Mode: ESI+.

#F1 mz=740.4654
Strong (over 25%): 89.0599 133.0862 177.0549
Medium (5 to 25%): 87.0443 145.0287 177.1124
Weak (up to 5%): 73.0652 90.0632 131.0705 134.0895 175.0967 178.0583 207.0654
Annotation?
[M+NH4]+ of C32H66O17, probably HO-PEG16-OH, OCCOCCOCCOCCOCCOCCOCCOCCOCCOCCOCCOCCOCCOCCOCCOCCO. Likely class: Organooxygen compounds. RT = 2.8 min.
Candidates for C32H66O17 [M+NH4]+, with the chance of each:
  HO-PEG16-OH, OCCOCCOCCOCCOCCOCCOCCOCCOCCOCCOCCOCCOCCOCCOCCOCCO: 82%
  none of these: 18%
Peaks:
  87.0443: C4H7O2+
  89.0599: C4H9O2+ (piece *CCOCCO)
  131.0705: C6H11O3+
  133.0862: C6H13O3+ (piece *CCOCCOCCO)
  145.0287: C9H5O2+
  177.0549: C10H9O3+
  177.1124: C8H17O4+ (piece *CCOCCOCCOCCO)

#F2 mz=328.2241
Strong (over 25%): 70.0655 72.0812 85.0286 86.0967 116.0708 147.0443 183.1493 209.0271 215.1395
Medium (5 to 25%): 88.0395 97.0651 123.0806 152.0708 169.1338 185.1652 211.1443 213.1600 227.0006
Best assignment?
C16H30N3O4+; most likely C16H29N3O4 as [M+H]+. No structure assigned. RT = 2.3 min.
Candidates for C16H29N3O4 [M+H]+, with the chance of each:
  Ile-Pro-Val, CCC(C)C(N)C(=O)N1CCCC1C(=O)NC(C(=O)O)C(C)C: 8%
  Ile-Val-Pro, CCC(C)C(N)C(=O)NC(C(=O)N1CCCC1C(=O)O)C(C)C: 5%
  CCC(C)C(NC(=O)C1CCCN1C(=O)C(N)C(C)C)C(=O)O: 5%
  Val-Ile-Pro, CCC(C)C(NC(=O)C(N)C(C)C)C(=O)N1CCCC1C(=O)O: 4%
  Diprotin B, CC(C)CC(NC(=O)C1CCCN1C(=O)C(N)C(C)C)C(=O)O: 4%
  none of these: 74%
Peaks:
  70.0655: C4H8N+
  72.0812: C4H10N+
  85.0286: C4H5O2+
  86.0967: C5H12N+
  88.0395: C3H6NO2+
  97.0651: C6H9O+
  116.0708: C5H10NO2+
  123.0806: C8H11O+
  147.0443: C9H7O2+
  152.0708: C8H10NO2+
  169.1338: C9H17N2O+
  183.1493: C10H19N2O+
  185.1652: C10H21N2O+
  211.1443: C11H19N2O2+
  213.1600: C11H21N2O2+
  215.1395: C10H19N2O3+

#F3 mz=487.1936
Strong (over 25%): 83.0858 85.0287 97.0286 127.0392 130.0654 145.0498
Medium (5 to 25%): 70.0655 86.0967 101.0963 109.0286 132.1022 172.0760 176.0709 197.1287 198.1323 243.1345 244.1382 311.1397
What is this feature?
Fragments with one fitting formula: 145.0498 C6H9O4+, 132.1022 C6H14NO2+, 130.0654 C9H8N+, 127.0392 C6H7O3+, 109.0286 C6H5O2+, 101.0963 C6H13O+, 97.0286 C5H5O2+, 86.0967 C5H12N+, 85.0287 C4H5O2+, 83.0858 C6H11+, 70.0655 C4H8N+. Candidate ion formulas, none certain: C21H31N2O11+ 0.39. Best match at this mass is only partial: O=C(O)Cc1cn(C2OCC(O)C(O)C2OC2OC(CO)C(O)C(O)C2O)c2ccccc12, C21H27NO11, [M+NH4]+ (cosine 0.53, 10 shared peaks). RT = 2.3 min

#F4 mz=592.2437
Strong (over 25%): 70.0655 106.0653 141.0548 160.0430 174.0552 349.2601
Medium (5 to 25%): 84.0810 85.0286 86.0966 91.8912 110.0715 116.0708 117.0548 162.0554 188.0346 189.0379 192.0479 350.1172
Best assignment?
Fragments with one fitting formula: 141.0548 C7H9O3+, 117.0548 C5H9O3+, 116.0708 C5H10NO2+, 110.0715 C5H8N3+, 106.0653 C7H8N+, 86.0966 C5H12N+, 85.0286 C4H5O2+, 84.0810 C5H10N+, 70.0655 C4H8N+. No confident formula. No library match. RT = 2.2 min

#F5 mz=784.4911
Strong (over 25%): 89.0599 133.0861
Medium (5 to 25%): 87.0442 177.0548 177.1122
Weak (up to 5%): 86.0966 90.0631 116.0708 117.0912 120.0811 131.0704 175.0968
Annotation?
[M+NH4]+ of C34H70O18, probably HO-PEG17-OH, OCCOCCOCCOCCOCCOCCOCCOCCOCCOCCOCCOCCOCCOCCOCCOCCOCCO. Likely class: Organooxygen compounds. RT = 2.8 min.
Candidates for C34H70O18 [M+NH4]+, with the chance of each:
  HO-PEG17-OH, OCCOCCOCCOCCOCCOCCOCCOCCOCCOCCOCCOCCOCCOCCOCCOCCOCCO: 86%
  none of these: 14%
Peaks:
  87.0442: C4H7O2+
  89.0599: C4H9O2+ (piece *CCOCCO)
  133.0861: C6H13O3+ (piece *CCOCCOCCO)
  177.0548: C10H9O3+
  177.1122: C8H17O4+ (piece *CCOCCOCCOCCO)

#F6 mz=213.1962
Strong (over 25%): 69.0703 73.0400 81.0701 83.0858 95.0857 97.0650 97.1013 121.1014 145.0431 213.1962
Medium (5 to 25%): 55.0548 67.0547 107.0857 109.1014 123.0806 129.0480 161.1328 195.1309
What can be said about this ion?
C12H25N2O+; most likely C12H24N2O as [M+H]+. No structure assigned. RT = 2.7 min.
Candidates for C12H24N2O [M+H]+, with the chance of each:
  C=CCCCCCCCCCNC(N)=O (in silico): 20%
  none of these: 80%
Peaks:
  55.0548: C4H7+
  67.0547: C5H7+
  69.0703: C5H9+
  73.0400: C2H5N2O+
  81.0701: C6H9+
  83.0858: C6H11+
  95.0857: C7H11+
  97.0650: C6H9O+
  97.1013: C7H13+
  107.0857: C8H11+
  109.1014: C8H13+
  121.1014: C9H13+
  213.1962: C12H25N2O+ (precursor)

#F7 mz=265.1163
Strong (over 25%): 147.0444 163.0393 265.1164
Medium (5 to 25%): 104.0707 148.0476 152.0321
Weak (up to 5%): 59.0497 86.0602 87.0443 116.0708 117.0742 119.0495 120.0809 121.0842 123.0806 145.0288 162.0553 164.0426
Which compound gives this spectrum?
C11H18N2NaO4+; most likely C11H18N2O4 as [M+Na]+. No structure assigned. Likely class: Carboxylic acids and derivatives. Another ion of the same compound would help confirm this. RT = 2.3 min.
Peaks:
  104.0707: C4H10NO2+
  116.0708: C5H10NO2+
  119.0495: C8H7O+
  145.0288: C9H5O2+
  147.0444: C9H7O2+
  152.0321: C5H7NNaO3+
  162.0553: C9H8NO2+
  163.0393: C9H7O3+
  265.1164: C11H18N2NaO4+ (precursor)

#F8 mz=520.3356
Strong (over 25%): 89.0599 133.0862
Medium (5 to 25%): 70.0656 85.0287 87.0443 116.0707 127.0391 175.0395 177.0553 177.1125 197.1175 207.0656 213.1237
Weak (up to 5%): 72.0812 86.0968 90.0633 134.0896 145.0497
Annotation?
[M+NH4]+ of C22H46O12, probably undecaethylene glycol, OCCOCCOCCOCCOCCOCCOCCOCCOCCOCCOCCO. Likely class: Organooxygen compounds. RT = 2.3 min.
Candidates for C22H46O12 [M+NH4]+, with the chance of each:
  undecaethylene glycol, OCCOCCOCCOCCOCCOCCOCCOCCOCCOCCOCCO: 77%
  none of these: 23%
Peaks:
  85.0287: C4H5O2+
  87.0443: C4H7O2+
  89.0599: C4H9O2+ (piece *CCOCCO)
  127.0391: C6H7O3+
  133.0862: C6H13O3+ (piece *CCOCCOCCO)
  175.0395: C10H7O3+
  177.0553: C10H9O3+
  177.1125: C8H17O4+ (piece *CCOCCOCCOCCO)
  197.1175: C11H17O3+
  207.0656: C11H11O4+

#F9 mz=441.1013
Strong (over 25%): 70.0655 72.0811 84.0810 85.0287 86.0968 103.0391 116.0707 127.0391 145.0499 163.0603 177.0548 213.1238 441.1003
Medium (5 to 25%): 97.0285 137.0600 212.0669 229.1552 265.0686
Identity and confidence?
Losses from the precursor: C6H8O6 to 265.0686. Fragments with one fitting formula: 163.0603 C6H11O5+, 145.0499 C6H9O4+, 137.0600 C8H9O2+, 127.0391 C6H7O3+, 116.0707 C5H10NO2+, 103.0391 C4H7O3+, 97.0285 C5H5O2+, 86.0968 C5H12N+, 85.0287 C4H5O2+, 84.0810 C5H10N+, 72.0811 C4H10N+, 70.0655 C4H8N+. No confident formula. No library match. RT = 2.1 min

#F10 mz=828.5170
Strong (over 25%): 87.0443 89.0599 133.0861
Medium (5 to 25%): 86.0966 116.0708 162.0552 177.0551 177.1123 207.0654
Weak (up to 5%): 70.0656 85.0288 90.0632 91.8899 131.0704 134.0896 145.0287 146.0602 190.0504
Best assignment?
Tentatively OCCOCCOCCOCCOCCOCCOCCOCCOCCOCCOCCOCCOCCOCCOCCOCCOCCOCCO (C36H74O19, [M+NH4]+). Likely class: Organooxygen compounds. RT = 2.9 min.
Candidates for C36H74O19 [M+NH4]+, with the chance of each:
  OCCOCCOCCOCCOCCOCCOCCOCCOCCOCCOCCOCCOCCOCCOCCOCCOCCOCCO: 66%
  none of these: 34%
Peaks:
  87.0443: C4H7O2+
  89.0599: C4H9O2+
  131.0704: C6H11O3+
  133.0861: C6H13O3+
  145.0287: C9H5O2+
  162.0552: C9H8NO2+
  177.0551: C10H9O3+
  177.1123: C8H17O4+
  207.0654: C11H11O4+

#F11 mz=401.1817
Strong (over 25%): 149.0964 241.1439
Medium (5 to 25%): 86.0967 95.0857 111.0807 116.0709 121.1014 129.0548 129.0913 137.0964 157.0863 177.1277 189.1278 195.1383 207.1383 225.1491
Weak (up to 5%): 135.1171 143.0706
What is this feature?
Losses from the precursor: C6H8O6 to 225.1491. Candidate ion formulas, none certain: C19H29O9+ 0.77. Top candidate: [M+H]+ of C19H28O9. Under C19H29O9+: peaks explained: 241.1439 C13H21O4+, 225.1491 C13H21O3+, 207.1383 C13H19O2+, 195.1383 C12H19O2+, 189.1278 C13H17O+, 177.1277 C12H17O+, 157.0863 C8H13O3+, 149.0964 C10H13O+, 143.0706 C7H11O3+, 137.0964 C9H13O+, 135.1171 C10H15+, 129.0913 C7H13O2+, 129.0548 C6H9O3+, 121.1014 C9H13+, 111.0807 C7H11O+, 95.0857 C7H11+. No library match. RT = 2.5 min

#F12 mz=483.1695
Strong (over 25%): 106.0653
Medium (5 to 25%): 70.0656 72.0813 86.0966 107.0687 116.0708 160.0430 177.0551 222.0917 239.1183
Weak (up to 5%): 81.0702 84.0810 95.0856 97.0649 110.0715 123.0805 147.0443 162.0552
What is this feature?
Fragments with one fitting formula: 116.0708 C5H10NO2+, 106.0653 C7H8N+, 86.0966 C5H12N+, 72.0813 C4H10N+, 70.0656 C4H8N+. No confident formula. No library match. RT = 2.7 min

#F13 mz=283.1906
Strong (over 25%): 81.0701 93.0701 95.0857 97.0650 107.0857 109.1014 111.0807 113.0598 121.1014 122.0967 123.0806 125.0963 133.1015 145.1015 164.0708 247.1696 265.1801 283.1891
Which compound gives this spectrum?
Losses from the precursor: H2O to 265.1801, 2 H2O to 247.1696. Fragments with one fitting formula: 133.1015 C10H13+, 125.0963 C8H13O+, 123.0806 C8H11O+, 122.0967 C8H12N+, 121.1014 C9H13+, 113.0598 C6H9O2+, 111.0807 C7H11O+, 109.1014 C8H13+, 107.0857 C8H11+, 97.0650 C6H9O+, 95.0857 C7H11+, 93.0701 C7H9+, 81.0701 C6H9+. No confident formula. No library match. RT = 2.9 min

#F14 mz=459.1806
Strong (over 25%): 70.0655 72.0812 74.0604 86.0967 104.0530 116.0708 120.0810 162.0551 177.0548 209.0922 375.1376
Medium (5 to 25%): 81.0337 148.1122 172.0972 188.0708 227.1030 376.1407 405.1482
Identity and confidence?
Losses from the precursor: 3 H2O to 405.1482. Candidate ion formulas, none certain: C20H31N2O8S+ 0.82. Top candidate: [M+H]+ of C20H30N2O8S. Under C20H31N2O8S+: main product ions: 405.1482 C20H25N2O5S+, 375.1376 C19H23N2O4S+, 227.1030 C10H15N2O4+, 209.0922 C10H13N2O3+, 188.0708 C11H10NO2+, 177.0548 C10H9O3+, 172.0972 C8H14NO3+, 162.0551 C9H8NO2+, 148.1122 C10H14N+, 120.0810 C8H10N+, 116.0708 C5H10NO2+, 104.0530 C4H10NS+, 86.0967 C5H12N+, 81.0337 C5H5O+, 74.0604 C3H8NO+, 72.0812 C4H10N+, 70.0655 C4H8N+. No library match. RT = 2.3 min

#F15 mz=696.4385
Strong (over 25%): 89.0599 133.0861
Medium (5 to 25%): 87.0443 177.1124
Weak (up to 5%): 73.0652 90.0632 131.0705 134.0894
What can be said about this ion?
[M+NH4]+ of C30H62O16, probably HO-PEG15-OH, OCCOCCOCCOCCOCCOCCOCCOCCOCCOCCOCCOCCOCCOCCOCCO. Likely class: Organooxygen compounds. RT = 2.8 min.
Candidates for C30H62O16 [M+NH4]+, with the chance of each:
  HO-PEG15-OH, OCCOCCOCCOCCOCCOCCOCCOCCOCCOCCOCCOCCOCCOCCOCCO: 89%
  none of these: 11%
Peaks:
  87.0443: C4H7O2+
  89.0599: C4H9O2+ (piece *CCOCCO)
  133.0861: C6H13O3+ (piece *CCOCCOCCO)
  177.1124: C8H17O4+ (piece *CCOCCOCCOCCO)

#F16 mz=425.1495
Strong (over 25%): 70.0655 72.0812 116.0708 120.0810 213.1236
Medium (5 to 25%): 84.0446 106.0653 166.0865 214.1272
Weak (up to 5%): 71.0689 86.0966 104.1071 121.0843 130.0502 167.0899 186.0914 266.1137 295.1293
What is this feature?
Ion formula probably C18H25N4O6S+. RT = 2.1 min.
Peaks:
  70.0655: C4H8N+
  72.0812: C4H10N+
  84.0446: C4H6NO+
  106.0653: C7H8N+
  116.0708: C5H10NO2+
  120.0810: C8H10N+
  130.0502: C5H8NO3+
  166.0865: C9H12NO2+
  186.0914: C12H12NO+
  213.1236: C10H17N2O3+
  295.1293: C14H19N2O5+

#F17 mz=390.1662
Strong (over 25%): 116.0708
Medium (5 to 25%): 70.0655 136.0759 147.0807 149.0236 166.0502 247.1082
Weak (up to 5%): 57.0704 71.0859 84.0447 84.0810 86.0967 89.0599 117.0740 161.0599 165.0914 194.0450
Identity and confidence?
Candidate ion formulas, none certain: C19H24N3O6+ 0.62. Top candidate: [M+H]+ of C19H23N3O6. Under C19H24N3O6+: fragments: 247.1082 C13H15N2O3+, 194.0450 C9H8NO4+, 166.0502 C8H8NO3+, 149.0236 C8H5O3+, 147.0807 C10H11O+, 136.0759 C8H10NO+, 116.0708 C5H10NO2+, 86.0967 C5H12N+, 70.0655 C4H8N+. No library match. RT = 2.3 min

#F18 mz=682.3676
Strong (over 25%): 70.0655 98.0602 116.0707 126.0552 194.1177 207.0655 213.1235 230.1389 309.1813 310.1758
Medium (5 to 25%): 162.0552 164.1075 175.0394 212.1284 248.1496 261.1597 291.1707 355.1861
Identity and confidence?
Fragments with one fitting formula: 164.1075 C10H14NO+, 126.0552 C6H8NO2+, 116.0707 C5H10NO2+, 98.0602 C5H8NO+, 70.0655 C4H8N+. No confident formula. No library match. RT = 2.3 min

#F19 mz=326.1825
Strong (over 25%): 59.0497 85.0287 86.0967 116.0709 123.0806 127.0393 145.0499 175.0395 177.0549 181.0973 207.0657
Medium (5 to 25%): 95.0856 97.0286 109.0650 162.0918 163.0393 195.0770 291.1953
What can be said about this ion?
Fragments with one fitting formula: 123.0806 C8H11O+, 116.0709 C5H10NO2+, 109.0650 C7H9O+, 97.0286 C5H5O2+, 95.0856 C7H11+, 86.0967 C5H12N+, 85.0287 C4H5O2+, 59.0497 C3H7O+. No confident formula. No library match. RT = 2.5 min

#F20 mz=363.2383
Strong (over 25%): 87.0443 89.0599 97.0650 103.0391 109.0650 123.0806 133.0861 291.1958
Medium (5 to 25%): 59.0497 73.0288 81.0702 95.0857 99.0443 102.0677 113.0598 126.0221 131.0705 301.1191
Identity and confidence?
Ion formula probably C18H35O7+. RT = 2.7 min.
Peaks:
  59.0497: C3H7O+
  73.0288: C3H5O2+
  81.0702: C6H9+
  87.0443: C4H7O2+
  89.0599: C4H9O2+
  95.0857: C7H11+
  97.0650: C6H9O+
  99.0443: C5H7O2+
  103.0391: C4H7O3+
  109.0650: C7H9O+
  113.0598: C6H9O2+
  123.0806: C8H11O+
  131.0705: C6H11O3+
  133.0861: C6H13O3+
  291.1958: C18H27O3+

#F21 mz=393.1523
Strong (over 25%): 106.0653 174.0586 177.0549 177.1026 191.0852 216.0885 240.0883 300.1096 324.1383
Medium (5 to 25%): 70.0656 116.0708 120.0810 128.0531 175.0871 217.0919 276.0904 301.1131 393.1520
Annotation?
Tentatively COC(=O)NC(C(=O)OC)C(O)Cc1c(C)nc2n(C)c3nc[nH]c3c(=O)n12 (C16H20N6O6, [M+H]+). Likely class: Carboxylic acids and derivatives. A better scan would help confirm this. RT = 2.3 min.
Candidates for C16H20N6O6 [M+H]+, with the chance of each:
  COC(=O)NC(C(=O)OC)C(O)Cc1c(C)nc2n(C)c3nc[nH]c3c(=O)n12: 57%
  none of these: 43%
Peaks:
  70.0656: C4H8N+
  106.0653: C7H8N+
  116.0708: C5H10NO2+
  120.0810: C8H10N+
  175.0871: C10H11N2O+
  177.0549: C10H9O3+
  177.1026: C10H13N2O+
  216.0885: C10H10N5O+
  240.0883: C12H10N5O+
  300.1096: C14H14N5O3+
  393.1520: C16H21N6O6+ (precursor)

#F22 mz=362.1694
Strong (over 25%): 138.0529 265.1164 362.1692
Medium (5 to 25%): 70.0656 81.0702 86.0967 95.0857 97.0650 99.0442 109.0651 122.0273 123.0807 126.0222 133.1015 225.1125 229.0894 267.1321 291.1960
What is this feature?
[M+Na]+ of C16H25N3O5; a weak lead is CCC(C)C(NC(=O)C1CCC(=O)N1)C(=O)N1CCCC1C(=O)O or something close to it. Another ion of the same compound would help confirm this. RT = 2.6 min.
Peaks:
  70.0656: C4H8N+
  81.0702: C6H9+
  86.0967: C5H12N+
  95.0857: C7H11+
  97.0650: C6H9O+
  99.0442: C5H7O2+
  109.0651: C7H9O+
  123.0807: C8H11O+
  133.1015: C10H13+
  138.0529: C5H9NNaO2+
  225.1125: C12H17O4+
  265.1164: C11H18N2NaO4+
  267.1321: C11H20N2NaO4+
  362.1692: C16H25N3NaO5+ (precursor)

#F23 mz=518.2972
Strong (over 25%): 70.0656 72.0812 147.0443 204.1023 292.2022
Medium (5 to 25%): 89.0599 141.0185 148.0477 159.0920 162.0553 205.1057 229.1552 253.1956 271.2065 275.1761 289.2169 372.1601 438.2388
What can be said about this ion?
C26H40N5O6+; most likely C26H39N5O6 as [M+H]+. No structure assigned. A better scan would help confirm this. RT = 2.6 min.
Candidates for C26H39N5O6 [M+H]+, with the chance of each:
  CC(C)C(NC(=O)C(N)Cc1ccccc1)C(=O)NC(C(=O)N1CCCC1C(=O)NCC(=O)O)C(C)C (in silico): 11%
  none of these: 89%
Peaks:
  70.0656: C4H8N+
  72.0812: C4H10N+
  141.0185: C6H5O4+
  147.0443: C9H7O2+
  159.0920: C10H11N2+
  162.0553: C9H8NO2+
  204.1023: C12H14NO2+
  229.1552: C11H21N2O3+
  253.1956: C19H25+
  271.2065: C19H27O+
  275.1761: C16H23N2O2+
  289.2169: C19H29O2+
  292.2022: C16H26N3O2+
  438.2388: C25H32N3O4+

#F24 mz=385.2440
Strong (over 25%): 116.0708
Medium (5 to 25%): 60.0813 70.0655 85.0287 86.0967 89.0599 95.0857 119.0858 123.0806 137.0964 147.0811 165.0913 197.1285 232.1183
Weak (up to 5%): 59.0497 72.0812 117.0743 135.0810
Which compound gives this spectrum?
Fragments with one fitting formula: 137.0964 C9H13O+, 123.0806 C8H11O+, 119.0858 C9H11+, 116.0708 C5H10NO2+, 95.0857 C7H11+, 89.0599 C4H9O2+, 86.0967 C5H12N+, 85.0287 C4H5O2+, 70.0655 C4H8N+, 60.0813 C3H10N+. No confident formula. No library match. RT = 2.6 min

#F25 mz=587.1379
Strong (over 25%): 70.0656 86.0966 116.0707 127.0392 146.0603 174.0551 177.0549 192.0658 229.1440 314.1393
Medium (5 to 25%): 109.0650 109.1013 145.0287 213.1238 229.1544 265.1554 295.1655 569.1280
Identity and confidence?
Losses from the precursor: H2O to 569.1280. Fragments with one fitting formula: 127.0392 C6H7O3+, 116.0707 C5H10NO2+, 109.1013 C8H13+, 109.0650 C7H9O+, 86.0966 C5H12N+, 70.0656 C4H8N+. No confident formula. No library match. RT = 2.5 min

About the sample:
Sample origin: Mus musculus
MS platform: Q Exactive
Method: C18 positive mode DDA Q Exactive
Material: feces
Study: Maternal Infant Mouse Antibiotics
